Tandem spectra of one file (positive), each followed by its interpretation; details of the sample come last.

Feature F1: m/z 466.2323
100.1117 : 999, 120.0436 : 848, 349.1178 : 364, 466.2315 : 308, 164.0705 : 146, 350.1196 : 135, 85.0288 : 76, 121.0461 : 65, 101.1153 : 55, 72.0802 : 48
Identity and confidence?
Low-mass fragments fit 100.1117 C6H14N+, 85.0288 C4H5O2+. tR 6.0 min.

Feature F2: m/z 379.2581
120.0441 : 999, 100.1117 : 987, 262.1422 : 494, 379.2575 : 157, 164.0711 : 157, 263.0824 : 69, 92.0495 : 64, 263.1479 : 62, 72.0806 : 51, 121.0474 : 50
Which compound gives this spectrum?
Low-mass fragments fit 100.1117 C6H14N+, 92.0495 C6H6N+, 72.0806 C4H10N+. tR 6.2 min.

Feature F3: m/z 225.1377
225.1376 : 999 C15H17N2+ (precursor), 182.0828 : 572, 181.0753 : 309 C12H9N2+ loss of C3H8, 154.0646 : 268 C11H8N+ loss of C4H9N, 155.0707 : 91, 183.0867 : 53, 115.0541 : 30 C9H7+
What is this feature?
[M+H]+ of C15H16N2; a weak lead is 1-butyl-9H-pyrido[3,4-b]indole, CCCCc1nccc2c1[nH]c1ccccc12 or something close to it. Confidence 0.51. tR 5.9 min.
Structure candidates for C15H16N2 [M+H]+, most likely first: 1-(2-methylpropyl)-9H-pyrido[3,4-b]indole, CC(C)Cc1nccc2c1[nH]c1ccccc12 30%; 1-butyl-9H-pyrido[3,4-b]indole, CCCCc1nccc2c1[nH]c1ccccc12 16%; Marinoquinoline B, CC(C)Cc1nc2ccccc2c2cc[nH]c12 4%; none of these 50%

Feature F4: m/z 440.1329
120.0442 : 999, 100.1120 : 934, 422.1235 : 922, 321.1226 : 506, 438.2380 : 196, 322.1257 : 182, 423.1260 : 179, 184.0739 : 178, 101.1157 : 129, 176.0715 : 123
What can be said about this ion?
Neutral losses: H2O to 422.1235. Low-mass fragments fit 100.1120 C6H14N+. tR 6.4 min.

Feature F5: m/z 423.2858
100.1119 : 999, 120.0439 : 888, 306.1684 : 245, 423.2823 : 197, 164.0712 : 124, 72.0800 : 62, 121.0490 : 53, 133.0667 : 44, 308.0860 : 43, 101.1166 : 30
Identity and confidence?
Low-mass fragments fit 100.1119 C6H14N+, 72.0800 C4H10N+. tR 5.9 min.

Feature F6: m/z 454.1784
100.1118 : 999 C6H14N+, 178.0314 : 825 C9H8NOS+, 337.0634 : 501 C18H13N2O3S+, 454.1777 : 391 C24H28N3O4S+ (precursor), 120.0441 : 176, 146.0604 : 80 C9H8NO+, 338.0645 : 69, 179.0343 : 68, 190.0853 : 60 C11H12NO2+, 101.1166 : 56
Which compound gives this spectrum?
Ion formula probably C24H28N3O4S+. Confidence 0.51. tR 6.1 min.

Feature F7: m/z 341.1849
100.1121 : 999 C6H14N+ from *CCN(CC)CC, 105.0336 : 444 C7H5O+ benzoyl, 224.0696 : 242 C14H10NO2+ from *C(=O)c1ccc(NC(=O)c2ccccc2)cc1, 268.0959 : 216 C16H14NO3+ from *CCOC(=O)c1ccc(NC(=O)c2ccccc2)cc1, 121.0291 : 150, 341.1849 : 142 C20H25N2O3+ (precursor), 120.0436 : 109, 72.0806 : 75 C4H10N+ from *N(CC)CC, 164.0712 : 66, 204.0628 : 57 C11H10NO3+
Best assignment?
[M+H]+ of C20H24N2O3, probably 2-(diethylamino)ethyl 4-benzamidobenzoate, CCN(CC)CCOC(=O)c1ccc(NC(=O)c2ccccc2)cc1. Class: Benzene and substituted derivatives. Confidence 0.80. tR 6.0 min.
Structure candidates for C20H24N2O3 [M+H]+, most likely first: 2-(diethylamino)ethyl 4-benzamidobenzoate, CCN(CC)CCOC(=O)c1ccc(NC(=O)c2ccccc2)cc1 80%; none of these 20%

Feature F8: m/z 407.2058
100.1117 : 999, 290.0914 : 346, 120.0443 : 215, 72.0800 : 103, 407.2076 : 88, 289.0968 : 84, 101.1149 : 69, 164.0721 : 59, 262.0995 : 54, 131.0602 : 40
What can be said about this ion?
Low-mass fragments fit 100.1117 C6H14N+, 72.0800 C4H10N+. tR 6.0 min.

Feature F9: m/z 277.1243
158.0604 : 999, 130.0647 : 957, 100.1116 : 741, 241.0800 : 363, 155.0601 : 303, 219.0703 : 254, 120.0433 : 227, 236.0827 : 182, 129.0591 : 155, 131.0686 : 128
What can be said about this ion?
Unassigned. tR 6.0 min.

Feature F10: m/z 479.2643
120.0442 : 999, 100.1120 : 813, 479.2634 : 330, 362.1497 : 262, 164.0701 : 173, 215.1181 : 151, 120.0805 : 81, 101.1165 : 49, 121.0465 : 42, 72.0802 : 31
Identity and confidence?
Low-mass fragments fit 120.0805 C8H10N+, 100.1120 C6H14N+. tR 6.0 min.

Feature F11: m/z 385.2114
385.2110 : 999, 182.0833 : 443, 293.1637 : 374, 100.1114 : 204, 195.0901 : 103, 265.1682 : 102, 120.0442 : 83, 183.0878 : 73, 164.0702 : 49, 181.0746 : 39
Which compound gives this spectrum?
Low-mass fragments fit 100.1114 C6H14N+. Ranked ion formulas (unconfirmed): C22H29N2O4+ (score 0.20, explains 89%). tR 6.0 min.

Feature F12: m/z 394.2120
100.1118 : 999 C6H14N+, 249.1590 : 819 C14H21N2O2+, 158.0589 : 525 C10H8NO+, 146.0596 : 285 C9H8NO+, 120.0443 : 183, 118.0654 : 177 C8H8N+, 394.2130 : 157 C23H28N3O3+ (precursor), 132.0445 : 103 C8H6NO+, 176.0695 : 76 C10H10NO2+, 72.0802 : 74 C4H10N+
What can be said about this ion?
Ion formula probably C23H28N3O3+. This ion alone may not settle the call. Confidence 0.68. tR 6.1 min.

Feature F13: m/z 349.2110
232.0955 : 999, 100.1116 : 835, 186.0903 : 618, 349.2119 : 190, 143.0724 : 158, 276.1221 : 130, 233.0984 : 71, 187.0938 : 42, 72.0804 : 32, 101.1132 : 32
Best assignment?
Low-mass fragments fit 100.1116 C6H14N+. Ranked ion formulas (unconfirmed): C19H29N2O4+ (score 0.30, explains 80%). tR 6.1 min.

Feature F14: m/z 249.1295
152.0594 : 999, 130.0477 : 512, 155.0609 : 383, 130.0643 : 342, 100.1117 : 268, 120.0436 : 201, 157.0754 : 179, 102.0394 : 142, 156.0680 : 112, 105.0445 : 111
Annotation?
Not annotated. tR 5.8 min.

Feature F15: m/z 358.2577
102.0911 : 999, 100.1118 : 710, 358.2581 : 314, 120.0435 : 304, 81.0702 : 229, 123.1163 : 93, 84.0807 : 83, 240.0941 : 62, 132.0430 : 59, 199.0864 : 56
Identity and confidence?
Low-mass fragments fit 123.1163 C9H15+, 100.1118 C6H14N+, 84.0807 C5H10N+, 81.0702 C6H9+. tR 6.3 min.

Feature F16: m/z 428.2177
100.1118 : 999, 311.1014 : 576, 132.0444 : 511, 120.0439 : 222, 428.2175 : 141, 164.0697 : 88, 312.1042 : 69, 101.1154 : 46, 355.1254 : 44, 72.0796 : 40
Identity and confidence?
Low-mass fragments fit 100.1118 C6H14N+. Ranked ion formulas (unconfirmed): C23H30N3O5+ (score 0.10, explains 84%). tR 6.1 min.

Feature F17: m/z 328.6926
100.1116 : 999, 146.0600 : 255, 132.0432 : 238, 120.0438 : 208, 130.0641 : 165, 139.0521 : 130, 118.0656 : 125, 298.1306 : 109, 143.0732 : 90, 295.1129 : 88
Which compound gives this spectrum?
Low-mass fragments fit 118.0656 C8H8N+, 100.1116 C6H14N+. tR 6.0 min.

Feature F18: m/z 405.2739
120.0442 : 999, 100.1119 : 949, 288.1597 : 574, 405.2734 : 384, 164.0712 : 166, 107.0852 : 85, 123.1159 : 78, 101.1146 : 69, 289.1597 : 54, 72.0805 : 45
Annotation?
Low-mass fragments fit 123.1159 C9H15+, 107.0852 C8H11+, 100.1119 C6H14N+. tR 6.2 min.

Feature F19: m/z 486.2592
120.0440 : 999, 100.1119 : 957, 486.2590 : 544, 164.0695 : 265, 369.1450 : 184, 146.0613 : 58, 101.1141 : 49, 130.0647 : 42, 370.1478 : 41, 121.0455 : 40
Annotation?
Low-mass fragments fit 100.1119 C6H14N+. Ranked ion formulas (unconfirmed): C23H40N3O6S+ (score 0.10, explains 84%). tR 6.3 min.

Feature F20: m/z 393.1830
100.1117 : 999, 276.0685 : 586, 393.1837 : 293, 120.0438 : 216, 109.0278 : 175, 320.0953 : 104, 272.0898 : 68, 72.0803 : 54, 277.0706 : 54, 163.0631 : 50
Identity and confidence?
Low-mass fragments fit 100.1117 C6H14N+, 72.0803 C4H10N+. Ranked ion formulas (unconfirmed): C20H29N2O4S+ (score 0.10, explains 79%). tR 6.0 min.

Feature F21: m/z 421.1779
304.0628 : 999 C15H14NO4S+, 421.1783 : 680 C21H29N2O5S+ (precursor), 100.1118 : 580 C6H14N+, 305.0659 : 115, 348.0892 : 112 C17H18NO5S+ loss of C4H11N, 111.0261 : 97 C6H7S+, 178.0314 : 74 C9H8NOS+, 120.0441 : 30, 101.1151 : 24, 306.0610 : 21
What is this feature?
Likely formula C21H28N2O5S ([M+H]+, ion C21H29N2O5S+). Class: Benzene and substituted derivatives. Confidence 0.81. tR 5.8 min.

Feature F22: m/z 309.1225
132.0439 : 999 C8H6NO+, 130.0645 : 373 C9H8N+, 158.0590 : 286 C10H8NO+, 178.0856 : 169 C10H12NO2+, 100.1118 : 131, 104.0491 : 96 C7H6N+, 291.1109 : 88 C18H15N2O2+ loss of H2O, 120.0445 : 81, 309.1237 : 80 C18H17N2O3+ (precursor), 146.0592 : 73 C9H8NO+
What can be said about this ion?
Likely formula C18H16N2O3 ([M+H]+, ion C18H17N2O3+). Confidence 0.84. tR 6.2 min.

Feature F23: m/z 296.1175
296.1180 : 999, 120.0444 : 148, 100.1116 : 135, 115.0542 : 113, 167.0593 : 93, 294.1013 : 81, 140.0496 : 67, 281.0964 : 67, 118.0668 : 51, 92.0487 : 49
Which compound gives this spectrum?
Ion formula probably C20H14N3+. tR 6.1 min.

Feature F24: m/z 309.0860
309.0854 : 999 C17H13N2O4+ (precursor), 263.0805 : 615 C16H11N2O2+ loss of CH2O2, 281.0906 : 600 C16H13N2O3+ loss of CO, 206.0812 : 547, 205.0753 : 443 C14H9N2+, 100.1115 : 374, 120.0438 : 304, 180.0803 : 211 C13H10N+, 264.0828 : 122, 132.0442 : 86 C8H6NO+
What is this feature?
[M+H]+ of C17H12N2O4; best candidate, uncertain: Flazin, O=C(O)c1cc2c([nH]c3ccccc32)c(-c2ccc(CO)o2)n1. Confidence 0.67. tR 6.3 min.
Structure candidates for C17H12N2O4 [M+H]+, most likely first: Flazin, O=C(O)c1cc2c([nH]c3ccccc32)c(-c2ccc(CO)o2)n1 67%; O=C(O)c1ccc2c(=O)n3c(c(O)c2n1)-c1ccccc1CC3 3%; none of these 30%

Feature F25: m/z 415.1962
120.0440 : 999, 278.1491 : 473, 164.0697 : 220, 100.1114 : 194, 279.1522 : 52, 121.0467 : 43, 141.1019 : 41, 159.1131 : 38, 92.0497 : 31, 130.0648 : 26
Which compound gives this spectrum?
Low-mass fragments fit 100.1114 C6H14N+. Ranked ion formulas (unconfirmed): C19H32N2O6P+ (score 0.36, explains 93%). tR 6.4 min.

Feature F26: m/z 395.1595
395.1593 : 999 C22H23N2O5+ (precursor), 244.0959 : 539 C14H14NO3+, 216.1011 : 212 C13H14NO2+, 245.1005 : 64, 100.1118 : 48 C6H14N+, 162.0549 : 41 C9H8NO2+, 135.0448 : 30, 120.0443 : 29, 157.0881 : 25, 103.0176 : 22
What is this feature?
Likely formula C22H22N2O5 ([M+H]+, ion C22H23N2O5+). Class: Benzene and substituted derivatives. Confidence 0.80. tR 6.2 min.

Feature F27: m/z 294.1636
100.1115 : 999 C6H14N+, 105.0332 : 652 C7H5O+, 221.0748 : 529 C11H13N2OS+ loss of C4H11N, 130.0291 : 312, 199.0616 : 123, 258.1194 : 89, 72.0805 : 71 C4H10N+, 95.0486 : 65 C6H7O+, 121.0286 : 63, 101.1153 : 61
What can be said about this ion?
[M+H]+ of C15H23N3OS; best candidate, uncertain: Diamthazole, CCN(CC)CCOc1ccc2nc(N(C)C)sc2c1. Confidence 0.53. tR 5.8 min.
Structure candidates for C15H23N3OS [M+H]+, most likely first: Diamthazole, CCN(CC)CCOc1ccc2nc(N(C)C)sc2c1 53%; none of these 47%

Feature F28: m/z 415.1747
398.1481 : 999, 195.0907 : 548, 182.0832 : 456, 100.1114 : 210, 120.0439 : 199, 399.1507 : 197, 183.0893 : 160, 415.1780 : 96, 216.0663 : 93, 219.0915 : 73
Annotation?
Neutral losses: NH3 to 398.1481. Ranked ion formulas (unconfirmed): C24H23N4O3+ (score 0.75, explains 88%). Top candidate: [M+H]+ of C24H22N4O3. Assuming C24H23N4O3+: fragment formulas: 398.1481 C24H20N3O3+, 219.0915 C15H11N2+, 195.0907 C13H11N2+, 100.1114 C6H14N+. tR 6.3 min.

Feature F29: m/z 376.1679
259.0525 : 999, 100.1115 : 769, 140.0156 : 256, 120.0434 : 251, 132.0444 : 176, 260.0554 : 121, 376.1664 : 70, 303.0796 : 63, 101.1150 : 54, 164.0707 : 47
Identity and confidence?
Low-mass fragments fit 100.1115 C6H14N+. Ranked ion formulas (unconfirmed): C19H26N3O3S+ (score 0.17, explains 82%). tR 5.9 min.

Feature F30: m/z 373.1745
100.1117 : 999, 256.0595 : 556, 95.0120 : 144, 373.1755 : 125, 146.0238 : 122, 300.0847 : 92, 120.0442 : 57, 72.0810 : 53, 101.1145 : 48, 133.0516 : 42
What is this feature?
Low-mass fragments fit 100.1117 C6H14N+, 95.0120 C5H3O2+, 72.0810 C4H10N+. tR 6.3 min.

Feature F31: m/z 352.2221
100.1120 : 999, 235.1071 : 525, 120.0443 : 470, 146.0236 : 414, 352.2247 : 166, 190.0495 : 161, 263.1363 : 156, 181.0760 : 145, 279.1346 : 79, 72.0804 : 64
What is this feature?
Low-mass fragments fit 100.1120 C6H14N+, 72.0804 C4H10N+. Ranked ion formulas (unconfirmed): C16H35NO5P+ (score 0.40, explains 74%); C18H30N3O4+ (score 0.21, explains 77%). tR 6.0 min.

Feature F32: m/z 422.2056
100.1114 : 999 C6H14N+, 305.0899 : 545 C18H13N2O3+, 231.0902 : 317 C16H11N2+, 120.0441 : 194, 422.2073 : 114 C24H28N3O4+ (precursor), 306.0930 : 104, 132.0431 : 81 C8H6NO+, 232.0951 : 62, 263.0810 : 61 C16H11N2O2+, 307.1047 : 40
Which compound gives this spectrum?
Ion formula probably C24H28N3O4+. Confidence 0.79. tR 6.3 min.

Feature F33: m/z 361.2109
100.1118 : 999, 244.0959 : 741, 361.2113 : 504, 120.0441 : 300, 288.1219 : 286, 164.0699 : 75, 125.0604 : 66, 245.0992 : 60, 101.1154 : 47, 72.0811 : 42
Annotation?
Low-mass fragments fit 100.1118 C6H14N+. Ranked ion formulas (unconfirmed): C20H29N2O4+ (score 0.47, explains 84%). tR 5.9 min.

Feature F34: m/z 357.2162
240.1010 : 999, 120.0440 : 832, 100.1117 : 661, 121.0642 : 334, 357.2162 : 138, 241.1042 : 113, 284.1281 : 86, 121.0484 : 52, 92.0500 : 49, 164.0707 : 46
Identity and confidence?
Ranked ion formulas (unconfirmed): C21H29N2O3+ (score 0.53, explains 85%). Top candidate: [M+H]+ of C21H28N2O3. Assuming C21H29N2O3+: fragment formulas: 284.1281 C17H18NO3+, 240.1010 C15H14NO2+, 164.0707 C9H10NO2+, 121.0642 C8H9O+, 100.1117 C6H14N+, 92.0500 C6H6N+. tR 6.1 min.

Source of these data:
Acquired on: ESI-qQTOF Impact II
Study design: Streptomyces sp. BRA-346 was cultured in A1 medium with or without chemical elicitors to induce epoxyketone peptide production. Crude ethyl acetate extracts and 50% methanol C8 fractions were compared by UPLC-MS/MS and molecular networking.
Run type: medium control
Medium: A1 medium
Study: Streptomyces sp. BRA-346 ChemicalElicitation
Keywords: Marine Bacteria, Chemical Elicitation, Epoxyketone peptides, Proteasome inhibitors, Metabolomics, NP3_MS_Workflow
MassIVE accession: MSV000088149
